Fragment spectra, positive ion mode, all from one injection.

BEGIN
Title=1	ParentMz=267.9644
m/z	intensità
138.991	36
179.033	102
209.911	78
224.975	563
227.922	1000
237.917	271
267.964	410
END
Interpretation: Reads as inorganic or metal-containing ion. RT 36.2 min.

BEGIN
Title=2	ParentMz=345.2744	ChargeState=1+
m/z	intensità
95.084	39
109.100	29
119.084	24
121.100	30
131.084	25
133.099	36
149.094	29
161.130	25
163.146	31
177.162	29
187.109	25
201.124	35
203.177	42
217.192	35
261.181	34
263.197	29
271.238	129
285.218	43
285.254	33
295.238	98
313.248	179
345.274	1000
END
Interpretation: Losses from the precursor: CH4O to 313.248, C2H4O2 to 285.254. Candidate ion formulas, none certain: C18H37N2O4+ (53% of fragment height). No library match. RT 36.5 min.

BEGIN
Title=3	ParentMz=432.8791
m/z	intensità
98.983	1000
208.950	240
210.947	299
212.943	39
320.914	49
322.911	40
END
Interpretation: Reads as inorganic or metal-containing ion. RT 37.1 min.

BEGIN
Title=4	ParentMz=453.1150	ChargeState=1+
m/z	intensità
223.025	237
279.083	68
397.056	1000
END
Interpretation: Best ion formula, uncertain: C22H22NaO9+. This scan alone may not settle the call. RT 37.9 min.

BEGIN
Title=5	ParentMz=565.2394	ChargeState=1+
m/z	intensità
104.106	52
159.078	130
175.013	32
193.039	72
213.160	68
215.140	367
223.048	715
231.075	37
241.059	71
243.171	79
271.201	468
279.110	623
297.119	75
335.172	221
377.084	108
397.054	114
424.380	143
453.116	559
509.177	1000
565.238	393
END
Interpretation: Losses from the precursor: C4H8 to 509.177. Candidate ion formulas, none certain: C27H37N2O11+ (85% of fragment height). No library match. RT 38.7 min.

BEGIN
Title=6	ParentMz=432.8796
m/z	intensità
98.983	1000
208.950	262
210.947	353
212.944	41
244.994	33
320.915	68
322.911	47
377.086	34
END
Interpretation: Reads as inorganic or metal-containing ion. RT 39.4 min.

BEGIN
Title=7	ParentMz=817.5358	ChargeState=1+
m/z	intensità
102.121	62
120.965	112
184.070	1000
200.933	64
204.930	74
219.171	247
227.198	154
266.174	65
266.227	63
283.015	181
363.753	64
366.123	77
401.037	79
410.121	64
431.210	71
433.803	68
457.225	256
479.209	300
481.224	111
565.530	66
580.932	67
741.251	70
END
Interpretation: Best ion formula, uncertain: C42H78N2O11P+. This scan alone may not settle the call. RT 39.9 min.

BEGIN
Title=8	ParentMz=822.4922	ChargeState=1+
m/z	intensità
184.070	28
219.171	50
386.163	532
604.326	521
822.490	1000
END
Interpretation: Tentatively the lipid PC 34:5;O3 (C42H74NO11P, [M+Na]+). Another ion of the same compound would help confirm this. RT 40.0 min.
Peaks:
219.171 C13H24NaO+
604.326 C29H51NO10P+
822.490 C42H74NNaO11P+ precursor

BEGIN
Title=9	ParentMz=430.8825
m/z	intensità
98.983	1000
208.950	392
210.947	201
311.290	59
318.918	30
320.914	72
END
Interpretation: Reads as inorganic or metal-containing ion. RT 40.3 min.

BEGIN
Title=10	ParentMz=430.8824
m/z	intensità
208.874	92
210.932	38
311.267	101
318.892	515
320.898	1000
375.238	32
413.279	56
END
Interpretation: Reads as inorganic or metal-containing ion. RT 41.4 min.

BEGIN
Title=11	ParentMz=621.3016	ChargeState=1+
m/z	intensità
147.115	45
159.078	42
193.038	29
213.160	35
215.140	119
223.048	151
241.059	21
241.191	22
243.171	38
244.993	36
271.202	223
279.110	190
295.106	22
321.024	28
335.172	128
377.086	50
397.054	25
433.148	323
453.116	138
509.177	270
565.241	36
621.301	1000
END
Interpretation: Losses from the precursor: C4H8 to 565.241. Candidate ion formulas, none certain: C31H45N2O11+ (90% of fragment height). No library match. RT 43.3 min.

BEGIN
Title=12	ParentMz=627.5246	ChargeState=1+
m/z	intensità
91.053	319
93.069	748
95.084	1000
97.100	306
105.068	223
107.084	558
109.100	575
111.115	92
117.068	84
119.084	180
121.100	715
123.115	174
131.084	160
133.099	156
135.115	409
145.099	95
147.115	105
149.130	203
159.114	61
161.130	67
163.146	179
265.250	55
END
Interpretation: Best ion formula, uncertain: C41H69O4+. What was isolated is the M+2 isotope of that ion. RT 47.7 min.

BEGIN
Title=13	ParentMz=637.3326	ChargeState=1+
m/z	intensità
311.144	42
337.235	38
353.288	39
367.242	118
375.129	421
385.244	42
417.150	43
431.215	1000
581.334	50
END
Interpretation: Candidate ion formulas, none certain: C32H49N2O11+ (89% of fragment height). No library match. RT 48.8 min.

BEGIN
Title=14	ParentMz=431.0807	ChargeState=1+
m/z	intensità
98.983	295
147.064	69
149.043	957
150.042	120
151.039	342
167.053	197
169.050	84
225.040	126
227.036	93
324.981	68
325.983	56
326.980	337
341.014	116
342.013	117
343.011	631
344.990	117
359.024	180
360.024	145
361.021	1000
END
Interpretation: Reads as inorganic or metal-containing ion. This scan alone may not settle the call. RT 50.7 min.

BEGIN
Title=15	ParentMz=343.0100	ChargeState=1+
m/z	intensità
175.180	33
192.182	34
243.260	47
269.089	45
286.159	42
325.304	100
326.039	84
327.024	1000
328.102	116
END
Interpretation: Reads as inorganic or metal-containing ion. This scan alone may not settle the call. RT 50.7 min.

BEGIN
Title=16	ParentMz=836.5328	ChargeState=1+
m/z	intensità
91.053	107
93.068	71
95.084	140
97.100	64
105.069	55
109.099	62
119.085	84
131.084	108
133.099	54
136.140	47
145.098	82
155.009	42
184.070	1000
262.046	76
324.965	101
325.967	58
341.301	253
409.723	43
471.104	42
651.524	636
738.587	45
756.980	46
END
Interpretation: Low-mass fragments fit 119.085 C9H11+, 105.069 C8H9+. No confident formula. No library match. RT 50.8 min.

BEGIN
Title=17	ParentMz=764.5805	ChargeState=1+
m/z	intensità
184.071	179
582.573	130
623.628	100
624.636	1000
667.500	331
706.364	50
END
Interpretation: Best ion formula, uncertain: C41H83NO9P+. Some main peaks are unassigned, so the spectrum may be mixed. RT 51.8 min.

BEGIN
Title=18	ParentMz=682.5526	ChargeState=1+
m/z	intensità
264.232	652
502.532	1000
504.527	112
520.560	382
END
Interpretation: Reads as inorganic or metal-containing ion. This scan alone may not settle the call. RT 52.5 min.

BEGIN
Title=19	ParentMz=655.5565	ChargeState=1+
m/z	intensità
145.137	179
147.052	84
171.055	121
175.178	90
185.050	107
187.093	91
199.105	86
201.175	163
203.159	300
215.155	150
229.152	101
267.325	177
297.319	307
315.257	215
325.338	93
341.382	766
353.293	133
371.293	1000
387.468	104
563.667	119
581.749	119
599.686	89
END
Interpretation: No confident formula. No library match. RT 52.7 min.

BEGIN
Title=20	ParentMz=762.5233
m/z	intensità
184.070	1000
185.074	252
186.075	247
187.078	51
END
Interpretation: Best ion formula, uncertain: C40H77NO10P+. This scan alone may not settle the call. RT 53.3 min.

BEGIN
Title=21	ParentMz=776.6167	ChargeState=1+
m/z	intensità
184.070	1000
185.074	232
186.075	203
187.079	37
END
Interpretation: Best ion formula, uncertain: C43H87NO8P+. This scan alone may not settle the call. RT 55.1 min.

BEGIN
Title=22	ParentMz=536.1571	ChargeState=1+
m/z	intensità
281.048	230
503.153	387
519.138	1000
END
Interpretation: Reads as siloxane background ion. This scan alone may not settle the call. RT 55.6 min.

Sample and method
Organism: Homo sapiens
Instrument: LTQ Orbitrap Velos
Run details: extract: MPLEx chloroform/methanol, organic phase (lipids); time: 12 h; material: cultured lung cells, lipid extract; treatment: mock infection; strain: Calu-3; method: lipidomics LC-MS/MS, positive mode, C18 column, LTQ Orbitrap Velos
Project: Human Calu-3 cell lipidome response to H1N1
